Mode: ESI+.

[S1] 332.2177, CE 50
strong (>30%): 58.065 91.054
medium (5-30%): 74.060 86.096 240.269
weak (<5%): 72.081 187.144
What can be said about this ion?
Ion C15H30N3O5+, likely [M+H]+ of C15H29N3O5; structure open. This scan alone may not settle the call. The spectrum may be mixed. Elutes at 317 s.
Annotated peaks: m/z 58.065 C3H8N+ | m/z 72.081 C4H10N+ | m/z 74.060 C3H8NO+ | m/z 86.096 C5H12N+ | m/z 91.054 C7H7+
Candidates for C15H29N3O5 [M+H]+, with the chance of each: Ile-Thr-Val, CCC(C)C(N)C(=O)NC(C(=O)NC(C(=O)O)C(C)C)C(C)O, p=45% | Leu-Thr-Val, CC(C)CC(N)C(=O)NC(C(=O)NC(C(=O)O)C(C)C)C(C)O, p=7% | other, p=48%

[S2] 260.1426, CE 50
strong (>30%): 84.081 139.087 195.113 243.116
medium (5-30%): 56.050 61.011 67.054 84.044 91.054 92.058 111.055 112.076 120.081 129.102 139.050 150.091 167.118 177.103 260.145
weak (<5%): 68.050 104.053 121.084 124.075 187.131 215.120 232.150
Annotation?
Ion C11H22N3O2S+, likely [M+H]+ of C11H21N3O2S; structure open. Elutes at 319 s.
Annotated peaks: m/z 56.050 C3H6N+ | m/z 61.011 C2H5S+ (loss of C9H17N3O2) | m/z 67.054 C5H7+ (loss of C6H15N3O2S) | m/z 84.044 C4H6NO+ (loss of C7H16N2OS) | m/z 84.081 C5H10N+ (loss of C6H12N2O2S) | m/z 91.054 C7H7+ (loss of C4H15N3O2S) | m/z 111.055 C5H7N2O+ (loss of C6H15NOS) | m/z 112.076 C6H10NO+ (loss of C5H12N2OS) | m/z 120.081 C8H10N+ (loss of C3H12N2O2S) | m/z 129.102 C6H13N2O+ (loss of C5H9NOS) | m/z 139.050 C6H7N2O2+ (loss of C5H15NS) | m/z 139.087 C7H11N2O+ (loss of C4H11NOS) | m/z 150.091 C9H12NO+ (loss of C2H10N2OS) | m/z 167.118 C9H15N2O+ (loss of C2H7NOS) | m/z 177.103 C10H13N2O+ (loss of CH9NOS) | m/z 195.113 C10H15N2O2+ (loss of CH7NS) | m/z 243.116 C11H19N2O2S+ (loss of NH3) | m/z 260.145 C11H22N3O2S+ precursor

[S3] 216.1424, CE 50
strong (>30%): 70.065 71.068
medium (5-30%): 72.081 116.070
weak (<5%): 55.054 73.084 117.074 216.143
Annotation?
Likely H-Pro-Val-OH, CC(C)C(NC(=O)C1CCCN1)C(=O)O or a close isomer (C10H18N2O3, [M+H]+). Likely class: Carboxylic acids and derivatives. The selected precursor is its M+1 isotope peak. Elutes at 319 s.

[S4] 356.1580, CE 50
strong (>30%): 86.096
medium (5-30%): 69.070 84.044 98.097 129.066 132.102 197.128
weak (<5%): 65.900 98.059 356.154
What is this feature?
Ion C14H27KN3O5+, likely [M+K]+ of C14H27N3O5; structure open. This ion alone may not settle the call. Elutes at 316 s.
Annotated peaks: m/z 69.070 C5H9+ | m/z 84.044 C4H6NO+ | m/z 86.096 C5H12N+ | m/z 98.097 C6H12N+ | m/z 129.066 C5H9N2O2+ | m/z 132.102 C6H14NO2+ | m/z 197.128 C10H17N2O2+ (loss of C4H10KNO3)

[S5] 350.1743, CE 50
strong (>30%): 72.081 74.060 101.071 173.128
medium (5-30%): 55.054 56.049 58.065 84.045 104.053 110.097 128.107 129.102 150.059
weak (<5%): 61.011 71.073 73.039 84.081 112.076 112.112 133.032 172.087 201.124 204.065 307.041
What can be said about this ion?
Tentatively Thr-Val-Met, CSCCC(NC(=O)C(NC(=O)C(N)C(C)O)C(C)C)C(=O)O or a related isomer (C14H27N3O5S, [M+H]+). Likely class: Carboxylic acids and derivatives. Elutes at 320 s.
Annotated peaks: m/z 55.054 C4H7+ | m/z 56.049 C3H6N+ | m/z 58.065 C3H8N+ | m/z 72.081 C4H10N+ | m/z 74.060 C3H8NO+ | m/z 84.045 C4H6NO+ | m/z 101.071 C4H9N2O+ | m/z 104.053 C4H10NS+ | m/z 110.097 C7H12N+ | m/z 128.107 C7H14NO+ | m/z 129.102 C6H13N2O+ | m/z 133.032 C5H9O2S+ | m/z 150.059 C5H12NO2S+ | m/z 173.128 C8H17N2O2+ (loss of C6H11NO3S)
Candidates for C14H27N3O5S [M+H]+, with the chance of each: Thr-Val-Met, CSCCC(NC(=O)C(NC(=O)C(N)C(C)O)C(C)C)C(=O)O, p=68% | Val-Thr-Met, CSCCC(NC(=O)C(NC(=O)C(N)C(C)C)C(C)O)C(=O)O, p=5% | other, p=27%

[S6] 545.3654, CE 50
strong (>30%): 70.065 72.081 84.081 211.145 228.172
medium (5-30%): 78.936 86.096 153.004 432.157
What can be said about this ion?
Small ions: 84.081 C5H10N+, 72.081 C4H10N+, 70.065 C4H8N+. Elutes at 317 s.

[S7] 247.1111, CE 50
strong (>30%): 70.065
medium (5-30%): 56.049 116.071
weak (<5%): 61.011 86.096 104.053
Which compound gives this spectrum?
Likely Methionylproline, CSCCC(N)C(=O)N1CCCC1C(=O)O or a close isomer (C10H18N2O3S, [M+H]+). Likely class: Carboxylic acids and derivatives. Elutes at 318 s.
Annotated peaks: m/z 56.049 C3H6N+ (loss of C7H13NO3S) | m/z 70.065 C4H8N+ (loss of C6H11NO3S) | m/z 104.053 C4H10NS+ (loss of C6H9NO3) | m/z 116.071 C5H10NO2+ (loss of C5H9NOS)
Candidates for C10H18N2O3S [M+H]+, with the chance of each: Methionylproline, CSCCC(N)C(=O)N1CCCC1C(=O)O, p=73% | Prolyl-Methionine, CSCCC(NC(=O)C1CCCN1)C(=O)O, p=4% | other, p=23%

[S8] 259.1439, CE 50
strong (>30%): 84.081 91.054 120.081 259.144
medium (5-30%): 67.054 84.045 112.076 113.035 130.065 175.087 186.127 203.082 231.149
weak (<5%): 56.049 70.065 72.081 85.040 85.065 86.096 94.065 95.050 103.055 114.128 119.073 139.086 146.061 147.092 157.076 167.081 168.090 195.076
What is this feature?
Ion C15H19N2O2+, likely [M+H]+ of C15H18N2O2; structure open. Likely class: Carboxylic acids and derivatives. Elutes at 317 s.
Annotated peaks: m/z 67.054 C5H7+ (loss of C10H12N2O2) | m/z 84.045 C4H6NO+ (loss of C11H13NO) | m/z 84.081 C5H10N+ (loss of C10H9NO2) | m/z 85.040 C3H5N2O+ (loss of C12H14O) | m/z 91.054 C7H7+ (loss of C8H12N2O2) | m/z 103.055 C8H7+ (loss of C7H12N2O2) | m/z 112.076 C6H10NO+ (loss of C9H9NO) | m/z 113.035 C4H5N2O2+ (loss of C11H14) | m/z 120.081 C8H10N+ (loss of C7H9NO2) | m/z 130.065 C9H8N+ (loss of C6H11NO2) | m/z 147.092 C9H11N2+ (loss of C6H8O2) | m/z 175.087 C10H11N2O+ (loss of C5H8O) | m/z 186.127 C13H16N+ (loss of C2H3NO2) | m/z 203.082 C11H11N2O2+ (loss of C4H8) | m/z 231.149 C14H19N2O+ (loss of CO) | m/z 259.144 C15H19N2O2+ precursor

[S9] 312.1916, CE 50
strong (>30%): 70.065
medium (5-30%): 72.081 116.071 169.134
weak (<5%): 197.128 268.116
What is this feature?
Tentatively Pro-Val-Pro, CC(C)C(NC(=O)C1CCCN1)C(=O)N1CCCC1C(=O)O or a related isomer (C15H25N3O4, [M+H]+). Likely class: Carboxylic acids and derivatives. Elutes at 320 s.
Annotated peaks: m/z 70.065 C4H8N+ | m/z 72.081 C4H10N+ | m/z 116.071 C5H10NO2+ (loss of C10H16N2O2) | m/z 169.134 C9H17N2O+ (loss of C6H9NO3)
Candidates for C15H25N3O4 [M+H]+, with the chance of each: Pro-Val-Pro, CC(C)C(NC(=O)C1CCCN1)C(=O)N1CCCC1C(=O)O, p=64% | Val-pro-pro, CC(C)C(N)C(=O)N1CCCC1C(=O)N1CCCC1C(=O)O, p=6% | other, p=30%

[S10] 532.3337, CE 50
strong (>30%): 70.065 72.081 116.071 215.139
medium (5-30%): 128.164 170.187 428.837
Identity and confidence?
Small ions: 116.071 C5H10NO2+, 72.081 C4H10N+, 70.065 C4H8N+. Elutes at 318 s.

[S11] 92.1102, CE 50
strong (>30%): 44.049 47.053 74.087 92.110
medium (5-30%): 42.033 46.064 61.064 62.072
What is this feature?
Losses from the precursor: C2H7N to 47.053. Elutes at 318 s.

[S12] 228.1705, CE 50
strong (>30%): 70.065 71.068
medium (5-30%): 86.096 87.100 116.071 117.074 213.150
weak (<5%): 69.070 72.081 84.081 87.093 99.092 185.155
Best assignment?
Ion C11H22N3O2+, likely [M+H]+ of C11H21N3O2; structure open. Elutes at 320 s.
Annotated peaks: m/z 70.065 C4H8N+ (loss of C7H14N2O2) | m/z 72.081 C4H10N+ (loss of C7H12N2O2) | m/z 84.081 C5H10N+ (loss of C6H12N2O2) | m/z 86.096 C5H12N+ (loss of C6H10N2O2) | m/z 116.071 C5H10NO2+ (loss of C6H12N2)

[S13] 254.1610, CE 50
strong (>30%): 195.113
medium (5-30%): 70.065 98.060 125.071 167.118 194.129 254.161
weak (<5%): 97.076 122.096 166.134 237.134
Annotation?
Tentatively Verpacamide A, NC(N)=NCCCC1NC(=O)C2CCCN2C1=O or a related isomer (C11H19N5O2, [M+H]+). Likely class: Carboxylic acids and derivatives. Elutes at 317 s.
Annotated peaks: m/z 70.065 C4H8N+ (loss of C7H12N4O2) | m/z 98.060 C5H8NO+ (loss of C6H12N4O) | m/z 125.071 C6H9N2O+ (loss of C5H11N3O) | m/z 167.118 C9H15N2O+ (loss of C2H5N3O) | m/z 194.129 C10H16N3O+ (loss of CH4N2O) | m/z 195.113 C10H15N2O2+ (loss of CH5N3) | m/z 254.161 C11H20N5O2+ precursor
Candidates for C11H19N5O2 [M+H]+, with the chance of each: Verpacamide A, NC(N)=NCCCC1NC(=O)C2CCCN2C1=O, p=59% | other, p=41%

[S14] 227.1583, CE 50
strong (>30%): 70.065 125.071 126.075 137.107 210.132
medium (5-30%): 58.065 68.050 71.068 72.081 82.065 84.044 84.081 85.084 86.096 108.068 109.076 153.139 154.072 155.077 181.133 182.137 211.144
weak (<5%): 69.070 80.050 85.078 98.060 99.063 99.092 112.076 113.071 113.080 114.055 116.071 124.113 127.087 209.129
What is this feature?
Ion C11H20N3O2+, likely [M+H]+ of C11H19N3O2; structure open. Likely class: Carboxylic acids and derivatives. The selected precursor is its M+1 isotope peak. The spectrum may be mixed. Elutes at 316 s.

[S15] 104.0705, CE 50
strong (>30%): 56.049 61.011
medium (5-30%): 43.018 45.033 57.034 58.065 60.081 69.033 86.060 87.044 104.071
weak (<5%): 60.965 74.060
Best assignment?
Ion C4H10NO2+, likely [M+H]+ of C4H9NO2; structure open. Elutes at 320 s.
Annotated peaks: m/z 43.018 C2H3O+ (loss of C2H7NO) | m/z 45.033 C2H5O+ (loss of C2H5NO) | m/z 56.049 C3H6N+ (loss of CH4O2) | m/z 57.034 C3H5O+ (loss of CH5NO) | m/z 58.065 C3H8N+ (loss of CH2O2) | m/z 60.081 C3H10N+ (loss of CO2) | m/z 69.033 C4H5O+ (loss of H2O + NH3) | m/z 74.060 C3H8NO+ (loss of CH2O) | m/z 86.060 C4H8NO+ (loss of H2O) | m/z 87.044 C4H7O2+ (loss of NH3) | m/z 104.071 C4H10NO2+ precursor
Candidates for C4H9NO2 [M+H]+, with the chance of each: (3-aminooxetan-3-yl)methanol, NC1(CO)COC1, p=11% | other, p=89%

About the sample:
Acquired on: Thermo Orbitrap Exploris 240
Sample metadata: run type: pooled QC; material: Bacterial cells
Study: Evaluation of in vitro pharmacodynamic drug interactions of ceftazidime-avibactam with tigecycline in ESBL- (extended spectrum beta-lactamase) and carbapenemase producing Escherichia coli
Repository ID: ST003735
